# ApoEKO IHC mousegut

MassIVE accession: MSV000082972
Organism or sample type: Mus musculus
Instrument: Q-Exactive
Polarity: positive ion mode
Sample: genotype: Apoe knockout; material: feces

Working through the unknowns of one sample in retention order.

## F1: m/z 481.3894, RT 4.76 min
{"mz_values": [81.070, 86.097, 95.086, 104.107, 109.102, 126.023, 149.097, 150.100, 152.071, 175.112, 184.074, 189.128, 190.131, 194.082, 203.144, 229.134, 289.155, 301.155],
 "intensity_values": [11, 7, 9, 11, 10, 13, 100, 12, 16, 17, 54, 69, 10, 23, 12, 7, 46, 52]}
By mass alone: 152.071 C8H10NO2+, 149.097 C10H13O+, 81.070 C6H9+.

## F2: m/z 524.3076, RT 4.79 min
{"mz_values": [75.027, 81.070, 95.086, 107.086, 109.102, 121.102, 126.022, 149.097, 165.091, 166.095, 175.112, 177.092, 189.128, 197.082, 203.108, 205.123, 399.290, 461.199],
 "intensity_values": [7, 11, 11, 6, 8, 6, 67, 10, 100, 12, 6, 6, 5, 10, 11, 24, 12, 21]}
Ion formula probably C28H46NO6S+. A better scan would help confirm this. Confidence 0.86.

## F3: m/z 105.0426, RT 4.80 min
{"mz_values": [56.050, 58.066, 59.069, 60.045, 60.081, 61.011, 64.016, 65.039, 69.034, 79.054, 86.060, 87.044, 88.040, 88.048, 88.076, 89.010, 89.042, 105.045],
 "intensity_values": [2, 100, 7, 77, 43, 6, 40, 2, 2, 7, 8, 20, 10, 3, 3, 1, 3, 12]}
Ion formula C4H6N2Na+; adduct and structure open. This ion alone may not settle the call.

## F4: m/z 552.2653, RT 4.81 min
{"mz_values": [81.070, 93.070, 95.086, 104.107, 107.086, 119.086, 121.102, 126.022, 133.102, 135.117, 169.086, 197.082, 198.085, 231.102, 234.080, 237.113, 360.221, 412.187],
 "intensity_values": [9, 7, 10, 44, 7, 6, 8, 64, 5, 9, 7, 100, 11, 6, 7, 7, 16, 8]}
Ion formula probably C24H42NO13+. This spectrum alone may not be enough to confirm it. Confidence 0.80.

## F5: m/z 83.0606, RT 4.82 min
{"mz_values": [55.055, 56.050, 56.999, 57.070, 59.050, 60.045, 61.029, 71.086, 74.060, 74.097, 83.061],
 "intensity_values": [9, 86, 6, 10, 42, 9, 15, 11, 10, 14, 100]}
[M+H]+ of C4H6N2; best candidate, uncertain: Fomepizole, Cc1cn[nH]c1.

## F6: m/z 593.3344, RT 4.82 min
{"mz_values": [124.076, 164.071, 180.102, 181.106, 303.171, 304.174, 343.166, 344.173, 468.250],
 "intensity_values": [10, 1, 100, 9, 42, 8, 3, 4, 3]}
[M+H]+ of C33H44N4O6; best candidate, uncertain: Urobilinogen, CCC1=C(C)C(Cc2[nH]c(Cc3[nH]c(CC4NC(=O)C(C)=C4CC)c(C)c3CCC(=O)O)c(CCC(=O)O)c2C)NC1=O. Class: Tetrapyrroles and derivatives. Confidence 0.65.
Ranked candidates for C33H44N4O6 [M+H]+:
  Urobilinogen, CCC1=C(C)C(Cc2[nH]c(Cc3[nH]c(CC4NC(=O)C(C)=C4CC)c(C)c3CCC(=O)O)c(CCC(=O)O)c2C)NC1=O: 0.65
  CCC1=C(C)C(Cc2[nH]c(Cc3[nH]c(CC4NC(=O)C(CC)=C4C)c(C)c3CCC(=O)O)c(CCC(=O)O)c2C)NC1=O: 0.06
  not listed: 0.29

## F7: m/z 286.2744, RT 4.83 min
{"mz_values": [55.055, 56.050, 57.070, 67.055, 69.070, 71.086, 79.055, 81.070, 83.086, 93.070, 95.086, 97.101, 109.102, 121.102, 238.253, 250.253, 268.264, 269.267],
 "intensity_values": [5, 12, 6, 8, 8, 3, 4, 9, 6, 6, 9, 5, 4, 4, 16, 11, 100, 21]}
Fragment formulas: 268.264 C17H34NO+, 238.253 C16H32N+, 56.050 C3H6N+. C17H36NO2+; most likely C17H35NO2 as [M+H]+. No structure assigned. Confidence 0.96.

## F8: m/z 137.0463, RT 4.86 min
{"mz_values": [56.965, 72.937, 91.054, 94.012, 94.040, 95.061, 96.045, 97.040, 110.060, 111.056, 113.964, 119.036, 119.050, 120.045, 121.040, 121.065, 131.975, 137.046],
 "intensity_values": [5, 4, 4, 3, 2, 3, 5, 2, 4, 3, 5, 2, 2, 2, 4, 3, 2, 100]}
Ion formula probably C5H5N4O+. A better scan would help confirm this.

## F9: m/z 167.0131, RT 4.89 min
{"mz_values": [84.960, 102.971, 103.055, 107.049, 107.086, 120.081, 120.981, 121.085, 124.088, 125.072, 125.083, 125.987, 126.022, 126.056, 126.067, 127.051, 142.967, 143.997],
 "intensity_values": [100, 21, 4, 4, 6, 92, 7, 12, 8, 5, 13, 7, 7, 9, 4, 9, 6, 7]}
Likely calcium adduct ion: CaC5H7N2O2+. A better scan would help confirm this. Confidence 0.84.

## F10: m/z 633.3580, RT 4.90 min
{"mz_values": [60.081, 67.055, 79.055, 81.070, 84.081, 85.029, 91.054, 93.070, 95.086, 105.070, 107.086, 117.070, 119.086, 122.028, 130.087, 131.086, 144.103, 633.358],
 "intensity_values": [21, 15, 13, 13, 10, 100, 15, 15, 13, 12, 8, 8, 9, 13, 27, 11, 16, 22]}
Ranked ion formulas (unconfirmed): C34H53N2O7S+ 0.31. By mass alone: 130.087 C6H12NO2+, 85.029 C4H5O2+, 60.081 C3H10N+. Commonly read as 85.029 (the acylcarnitine marker), though other structures fit.

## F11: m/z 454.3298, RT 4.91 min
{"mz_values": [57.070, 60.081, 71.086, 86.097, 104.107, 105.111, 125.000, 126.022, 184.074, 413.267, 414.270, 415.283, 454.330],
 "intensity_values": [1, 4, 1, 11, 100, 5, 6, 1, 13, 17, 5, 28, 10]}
Peaks explained: 184.074 C5H15NO4P+, 125.000 C2H6O4P+, 104.107 C5H14NO+, 86.097 C5H12N+, 60.081 C3H10N+. Likely the lipid LPC O-14:0 (C22H48NO6P, [M+H]+). Confidence 0.82.

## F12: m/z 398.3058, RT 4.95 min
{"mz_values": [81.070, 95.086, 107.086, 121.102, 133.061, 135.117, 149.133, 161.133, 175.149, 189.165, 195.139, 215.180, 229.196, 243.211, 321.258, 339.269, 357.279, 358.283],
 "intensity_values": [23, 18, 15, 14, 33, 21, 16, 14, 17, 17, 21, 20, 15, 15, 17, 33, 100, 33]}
Fragments: 357.279 C24H37O2+, 339.269 C24H35O+, 195.139 C12H19O2+, 81.070 C6H9+. Ion formula probably C26H40NO2+. Confidence 0.65.
Ranked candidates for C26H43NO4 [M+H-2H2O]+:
  CC(=O)NC1CC2CC(O)CCC2(C)C2CCC3(C)C(C(C)CCC(=O)O)CCC3C12: 0.10
  CC(=O)NC1CCC2(C)C(C1)CC(O)C1C2CCC2(C)C(C(C)CCC(=O)O)CCC12 (in silico): 0.07
  not listed: 0.83

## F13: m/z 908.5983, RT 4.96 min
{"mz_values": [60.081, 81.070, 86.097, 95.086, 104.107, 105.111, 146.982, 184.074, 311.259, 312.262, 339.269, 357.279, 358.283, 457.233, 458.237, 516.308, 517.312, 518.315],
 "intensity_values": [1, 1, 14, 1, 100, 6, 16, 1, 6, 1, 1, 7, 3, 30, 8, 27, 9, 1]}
By mass alone: 104.107 C5H14NO+, 86.097 C5H12N+. Commonly read as 104.107 (choline), though other structures fit.

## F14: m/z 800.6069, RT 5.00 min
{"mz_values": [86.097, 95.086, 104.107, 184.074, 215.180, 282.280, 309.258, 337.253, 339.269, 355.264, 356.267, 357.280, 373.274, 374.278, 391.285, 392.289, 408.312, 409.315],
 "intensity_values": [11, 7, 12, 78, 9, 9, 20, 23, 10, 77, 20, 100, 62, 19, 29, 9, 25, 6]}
By mass alone: 104.107 C5H14NO+, 95.086 C7H11+, 86.097 C5H12N+.

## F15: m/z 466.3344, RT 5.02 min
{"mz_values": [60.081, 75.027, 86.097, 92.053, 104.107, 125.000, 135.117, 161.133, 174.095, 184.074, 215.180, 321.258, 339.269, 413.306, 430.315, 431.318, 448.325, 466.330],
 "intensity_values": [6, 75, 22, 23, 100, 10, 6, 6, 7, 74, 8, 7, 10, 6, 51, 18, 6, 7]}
Losses from the precursor: 2 H2O to 430.315. By mass alone: 135.117 C10H15+, 104.107 C5H14NO+, 86.097 C5H12N+. Commonly read as 104.107 (choline), though other structures fit.

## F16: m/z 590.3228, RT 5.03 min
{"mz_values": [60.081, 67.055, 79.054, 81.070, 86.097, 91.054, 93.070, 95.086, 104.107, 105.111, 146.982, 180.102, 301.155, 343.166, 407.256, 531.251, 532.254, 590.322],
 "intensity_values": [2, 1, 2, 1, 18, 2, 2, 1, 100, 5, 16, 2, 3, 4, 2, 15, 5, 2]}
Main product ions: 531.251 C27H41NaO7P+, 343.166 C15H29NaO5P+, 146.982 C2H5NaO4P+, 104.107 C5H14NO+, 86.097 C5H12N+. A weak lead: LPC 22:6, C30H50NO7P, [M+Na]+. Confidence 0.69.

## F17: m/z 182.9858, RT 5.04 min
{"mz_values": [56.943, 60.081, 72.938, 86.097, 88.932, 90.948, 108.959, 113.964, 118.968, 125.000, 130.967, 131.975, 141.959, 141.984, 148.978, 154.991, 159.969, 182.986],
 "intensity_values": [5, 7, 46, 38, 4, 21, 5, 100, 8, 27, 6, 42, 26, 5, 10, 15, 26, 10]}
Reads as inorganic or metal-containing ion. Confidence 0.80.

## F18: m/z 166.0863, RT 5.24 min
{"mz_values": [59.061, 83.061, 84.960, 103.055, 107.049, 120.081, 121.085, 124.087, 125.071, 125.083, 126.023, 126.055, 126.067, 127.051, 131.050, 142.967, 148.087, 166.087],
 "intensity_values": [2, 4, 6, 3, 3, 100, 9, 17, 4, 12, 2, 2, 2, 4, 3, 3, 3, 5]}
Likely Phenylalanine, NC(Cc1ccccc1)C(=O)O (C9H11NO2, [M+H]+). Class: Carboxylic acids and derivatives. Confidence 0.88.
Ranked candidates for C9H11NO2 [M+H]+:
  Phenylalanine, NC(Cc1ccccc1)C(=O)O: 0.88
  not listed: 0.12

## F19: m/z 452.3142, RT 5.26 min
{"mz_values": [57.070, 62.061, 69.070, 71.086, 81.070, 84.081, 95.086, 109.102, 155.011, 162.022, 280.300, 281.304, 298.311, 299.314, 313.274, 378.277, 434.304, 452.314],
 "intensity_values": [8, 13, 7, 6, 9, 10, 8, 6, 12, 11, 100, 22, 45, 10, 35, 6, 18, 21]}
Assigned ions: 434.304 C22H45NO5P+, 313.274 C19H37O3+, 298.311 C19H40NO+, 280.300 C19H38N+, 155.011 C3H8O5P+, 62.061 C2H8NO+. A weak lead: LPE O-17:1, C22H46NO6P, [M+H]+. Confidence 0.58.

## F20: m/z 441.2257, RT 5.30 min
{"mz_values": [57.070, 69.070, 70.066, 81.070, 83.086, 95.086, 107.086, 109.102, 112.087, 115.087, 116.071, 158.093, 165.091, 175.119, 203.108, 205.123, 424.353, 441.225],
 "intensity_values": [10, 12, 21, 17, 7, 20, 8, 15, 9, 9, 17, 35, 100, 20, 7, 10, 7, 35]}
Ranked ion formulas (unconfirmed): C22H29N6O4+ 0.11. By mass alone: 158.093 C6H12N3O2+, 95.086 C7H11+, 70.066 C4H8N+. Commonly read as 70.066 (proline immonium), though other structures fit.

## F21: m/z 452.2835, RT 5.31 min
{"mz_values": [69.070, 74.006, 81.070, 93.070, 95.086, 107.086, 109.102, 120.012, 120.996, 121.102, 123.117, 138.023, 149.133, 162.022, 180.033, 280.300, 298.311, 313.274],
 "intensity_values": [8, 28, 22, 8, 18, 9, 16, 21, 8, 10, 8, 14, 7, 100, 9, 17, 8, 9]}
Peaks explained: 162.022 C5H8NO3S+, 74.006 C2H4NS+. [M+H]+ of C25H41NO4S; best candidate, uncertain: CC(=O)NC(CS(=O)CC=C(C)CCC=C(C)CCC=C(C)CCC=C(C)C)C(=O)O. Confidence 0.52.
Ranked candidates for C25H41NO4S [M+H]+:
  CC(=O)NC(CS(=O)CC=C(C)CCC=C(C)CCC=C(C)CCC=C(C)C)C(=O)O: 0.52
  not listed: 0.48

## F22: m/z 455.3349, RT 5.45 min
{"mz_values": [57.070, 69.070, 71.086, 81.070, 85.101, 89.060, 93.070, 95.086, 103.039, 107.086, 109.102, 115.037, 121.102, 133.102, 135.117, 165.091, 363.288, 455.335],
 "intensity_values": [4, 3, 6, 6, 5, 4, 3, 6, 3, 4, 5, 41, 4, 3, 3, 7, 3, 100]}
Ion formula probably C24H48NaO6+. A better scan would help confirm this. Confidence 0.72.

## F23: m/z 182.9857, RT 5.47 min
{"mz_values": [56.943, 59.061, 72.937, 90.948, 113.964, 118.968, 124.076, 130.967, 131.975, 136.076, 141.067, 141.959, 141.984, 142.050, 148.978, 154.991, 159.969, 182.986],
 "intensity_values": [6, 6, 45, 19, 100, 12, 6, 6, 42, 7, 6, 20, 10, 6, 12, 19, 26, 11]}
Reads as inorganic or metal-containing ion. Confidence 0.80.

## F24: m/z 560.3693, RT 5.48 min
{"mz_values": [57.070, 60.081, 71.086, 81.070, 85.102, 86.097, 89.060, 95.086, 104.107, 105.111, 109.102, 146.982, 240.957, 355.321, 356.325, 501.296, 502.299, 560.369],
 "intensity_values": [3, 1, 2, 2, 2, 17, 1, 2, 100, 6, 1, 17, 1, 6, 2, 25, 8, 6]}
Main product ions: 501.296 C24H47NaO7P+, 104.107 C5H14NO+. Likely the lipid LPC 19:0 (C27H56NO7P, [M+Na]+). Confidence 0.89.

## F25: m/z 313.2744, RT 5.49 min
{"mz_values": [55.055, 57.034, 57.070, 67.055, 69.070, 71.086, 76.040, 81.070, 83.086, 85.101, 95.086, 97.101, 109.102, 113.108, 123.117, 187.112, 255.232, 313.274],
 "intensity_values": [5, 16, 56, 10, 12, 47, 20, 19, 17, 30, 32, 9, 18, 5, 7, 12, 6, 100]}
Assigned ions: 71.086 C5H11+, 57.070 C4H9+. A weak lead: MG 16:0, C19H38O4, [M+H-H2O]+. Confidence 0.67.
